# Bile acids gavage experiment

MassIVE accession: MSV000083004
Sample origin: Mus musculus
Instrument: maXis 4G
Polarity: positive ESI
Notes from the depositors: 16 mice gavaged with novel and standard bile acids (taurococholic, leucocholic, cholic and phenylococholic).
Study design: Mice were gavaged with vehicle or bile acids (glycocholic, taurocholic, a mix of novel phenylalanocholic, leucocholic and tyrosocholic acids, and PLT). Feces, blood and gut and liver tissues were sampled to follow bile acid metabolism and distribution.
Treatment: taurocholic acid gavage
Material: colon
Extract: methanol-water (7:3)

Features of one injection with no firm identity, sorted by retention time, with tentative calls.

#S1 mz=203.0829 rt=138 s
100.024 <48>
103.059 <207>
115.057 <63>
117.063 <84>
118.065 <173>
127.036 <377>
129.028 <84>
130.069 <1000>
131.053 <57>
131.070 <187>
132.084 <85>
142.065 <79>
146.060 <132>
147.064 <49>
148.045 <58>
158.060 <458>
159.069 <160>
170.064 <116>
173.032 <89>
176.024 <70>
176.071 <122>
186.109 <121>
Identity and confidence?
Low-mass fragments fit 142.065 C10H8N+, 118.065 C8H8N+. No formula scored well. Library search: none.

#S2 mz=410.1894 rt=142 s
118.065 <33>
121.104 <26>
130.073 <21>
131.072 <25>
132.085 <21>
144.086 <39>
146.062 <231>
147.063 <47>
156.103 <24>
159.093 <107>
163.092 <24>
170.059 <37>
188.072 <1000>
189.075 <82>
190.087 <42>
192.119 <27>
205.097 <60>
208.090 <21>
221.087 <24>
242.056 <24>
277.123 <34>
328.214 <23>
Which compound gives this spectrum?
Ion formula probably C22H25N4O4+. The selected precursor is its M+1 isotope peak.

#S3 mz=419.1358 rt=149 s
81.078 <70>
86.100 <113>
116.073 <73>
127.038 <73>
134.063 <178> "C5H12NOS+"
146.061 <162> "C9H8NO+"
160.023 <70> "C5H6NO5+"
162.057 <682>
163.064 <66> "C4H11N4OS+"
175.116 <90>
176.019 <274>
190.051 <1000> "C10H8NO3+"
191.052 <142>
237.087 <86> "C11H13N2O4+"
261.033 <66> "C12H9N2O3S+"
270.069 <129> "C14H12N3OS+"
271.177 <90>
272.083 <115> "C17H10N3O+"
288.200 <63>
310.100 <66> "C17H16N3OS+"
316.076 <239> "C15H14N3O3S+"
375.164 <74>
Best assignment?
Ion formula probably C19H23N4O5S+.
